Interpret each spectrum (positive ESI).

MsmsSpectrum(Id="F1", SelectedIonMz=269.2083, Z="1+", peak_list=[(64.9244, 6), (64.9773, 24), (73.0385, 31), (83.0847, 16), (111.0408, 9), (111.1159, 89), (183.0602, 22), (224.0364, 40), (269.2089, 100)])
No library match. No confident formula. Fragments with one fitting formula: 111.1159 C8H15+, 83.0847 C6H11+.

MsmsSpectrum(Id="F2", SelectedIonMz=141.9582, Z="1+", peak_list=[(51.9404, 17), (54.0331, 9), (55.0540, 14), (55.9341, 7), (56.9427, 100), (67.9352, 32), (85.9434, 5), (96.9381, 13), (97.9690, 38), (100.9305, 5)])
Likely inorganic or metal-containing ion. Estimated probability 0.80.

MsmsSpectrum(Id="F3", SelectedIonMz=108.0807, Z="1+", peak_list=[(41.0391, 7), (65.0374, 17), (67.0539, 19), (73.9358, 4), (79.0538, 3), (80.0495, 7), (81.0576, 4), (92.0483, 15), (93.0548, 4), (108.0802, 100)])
Best ion formula, uncertain: C7H10N+. This spectrum alone may not be enough to confirm it. Estimated probability 0.84.
Peak formulas, by exact mass: 41.0391: C3H5+ loss of C4H5N; 65.0374: C5H5+ loss of C2H5N; 67.0539: C5H7+ loss of C2H3N; 79.0538: C6H7+ loss of CH3N; 80.0495: C5H6N+ loss of C2H4; 92.0483: C6H6N+ loss of CH4; 108.0802: C7H10N+ (precursor)

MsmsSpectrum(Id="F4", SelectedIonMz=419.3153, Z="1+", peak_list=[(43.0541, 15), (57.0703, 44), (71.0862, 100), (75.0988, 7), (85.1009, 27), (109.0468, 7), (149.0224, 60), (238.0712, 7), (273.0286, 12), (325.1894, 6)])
Best ion formula, uncertain: C26H43O4+. This spectrum alone may not be enough to confirm it. Estimated probability 0.75.
Peak formulas, by exact mass: 43.0541: C3H7+; 57.0703: C4H9+; 71.0862: C5H11+; 85.1009: C6H13+; 149.0224: C8H5O3+

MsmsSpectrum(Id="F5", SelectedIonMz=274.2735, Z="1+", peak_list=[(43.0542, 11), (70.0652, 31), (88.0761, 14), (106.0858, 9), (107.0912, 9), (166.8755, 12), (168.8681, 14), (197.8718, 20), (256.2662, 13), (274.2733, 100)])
Tentatively Lauryldiethanolamine, CCCCCCCCCCCCN(CCO)CCO or a related isomer (C16H35NO2, [M+H]+).

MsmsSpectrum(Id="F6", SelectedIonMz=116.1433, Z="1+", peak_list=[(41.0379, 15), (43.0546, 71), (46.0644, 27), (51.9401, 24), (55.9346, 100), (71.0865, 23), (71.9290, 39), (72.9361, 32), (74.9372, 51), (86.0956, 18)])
C7H18N+; most likely C7H17N as [M+H]+. No structure assigned. Much of the strong signal is not assigned to this ion.

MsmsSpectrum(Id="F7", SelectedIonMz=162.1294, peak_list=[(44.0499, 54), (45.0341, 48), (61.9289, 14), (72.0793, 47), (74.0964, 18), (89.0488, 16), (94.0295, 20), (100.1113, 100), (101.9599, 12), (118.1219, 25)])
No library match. No confident formula. Fragments with one fitting formula: 100.1113 C6H14N+, 74.0964 C4H12N+, 44.0499 C2H6N+.

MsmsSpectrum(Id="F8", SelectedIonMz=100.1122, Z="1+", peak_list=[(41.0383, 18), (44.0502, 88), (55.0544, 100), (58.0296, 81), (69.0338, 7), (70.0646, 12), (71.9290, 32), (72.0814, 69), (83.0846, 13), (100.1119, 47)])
Best ion formula, uncertain: C6H14N+. This spectrum alone may not be enough to confirm it. Estimated probability 0.84.
Chance of each structure for C6H13N [M+H]+: 9% CC1CCCCN1; 5% Cyclohexylamine, NC1CCCCC1; 86% not listed
Peak formulas, by exact mass: 41.0383: C3H5+ loss of C3H9N; 44.0502: C2H6N+ loss of C4H8; 55.0544: C4H7+ loss of C2H7N; 70.0646: C4H8N+ loss of C2H6; 72.0814: C4H10N+ loss of C2H4; 83.0846: C6H11+ loss of NH3; 100.1119: C6H14N+ (precursor)

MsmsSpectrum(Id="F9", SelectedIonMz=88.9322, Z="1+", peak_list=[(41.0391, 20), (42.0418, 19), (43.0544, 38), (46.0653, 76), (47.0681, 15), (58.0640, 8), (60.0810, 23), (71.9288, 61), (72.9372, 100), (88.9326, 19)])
Likely iron adduct ion: FeHO2+. Estimated probability 0.97.

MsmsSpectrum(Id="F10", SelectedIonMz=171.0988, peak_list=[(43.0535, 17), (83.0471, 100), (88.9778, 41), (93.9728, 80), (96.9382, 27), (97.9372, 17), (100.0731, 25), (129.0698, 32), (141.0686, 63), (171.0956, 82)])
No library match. No confident formula. Fragments with one fitting formula: 43.0535 C3H7+.

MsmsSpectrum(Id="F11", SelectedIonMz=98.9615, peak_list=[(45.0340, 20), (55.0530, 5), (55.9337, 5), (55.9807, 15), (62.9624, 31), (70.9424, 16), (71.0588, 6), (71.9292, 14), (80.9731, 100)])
Likely inorganic or metal-containing ion. Estimated probability 0.80.

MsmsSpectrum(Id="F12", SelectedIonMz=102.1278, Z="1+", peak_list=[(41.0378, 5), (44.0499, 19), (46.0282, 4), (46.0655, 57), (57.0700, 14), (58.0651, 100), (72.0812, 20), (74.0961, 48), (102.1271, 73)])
Likely Triethylamine, CCN(CC)CC (C6H15N, [M+H]+). Class: Organonitrogen compounds. Estimated probability 0.80.
Chance of each structure for C6H15N [M+H]+: 80% Triethylamine, CCN(CC)CC; 20% not listed
Peak formulas, by exact mass: 41.0378: C3H5+ loss of C3H11N; 44.0499: C2H6N+ loss of C4H10; 46.0655: C2H8N+ loss of C4H8; 57.0700: C4H9+ loss of C2H7N; 58.0651: C3H8N+ loss of C3H8; 72.0812: C4H10N+ loss of C2H6; 74.0961: C4H12N+ loss of C2H4; 102.1271: C6H16N+ (precursor)

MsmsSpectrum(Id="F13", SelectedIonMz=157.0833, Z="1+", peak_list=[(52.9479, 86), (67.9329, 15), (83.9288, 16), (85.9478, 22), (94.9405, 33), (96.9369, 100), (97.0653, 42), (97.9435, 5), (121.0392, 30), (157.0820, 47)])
Likely inorganic or metal-containing ion. Estimated probability 0.80.

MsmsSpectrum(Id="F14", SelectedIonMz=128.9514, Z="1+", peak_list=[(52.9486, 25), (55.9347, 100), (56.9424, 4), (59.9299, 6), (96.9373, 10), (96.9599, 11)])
Likely inorganic or metal-containing ion. Estimated probability 0.80.

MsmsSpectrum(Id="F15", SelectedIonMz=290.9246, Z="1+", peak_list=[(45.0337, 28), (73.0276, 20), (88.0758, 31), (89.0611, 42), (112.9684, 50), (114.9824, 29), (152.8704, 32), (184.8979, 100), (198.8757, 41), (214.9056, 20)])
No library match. No confident formula. Fragments with one fitting formula: 88.0758 C4H10NO+, 73.0276 C3H5O2+, 45.0337 C2H5O+.

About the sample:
Species: Homo sapiens
Instrument: 6545 Q-TOF LC/MS
Project: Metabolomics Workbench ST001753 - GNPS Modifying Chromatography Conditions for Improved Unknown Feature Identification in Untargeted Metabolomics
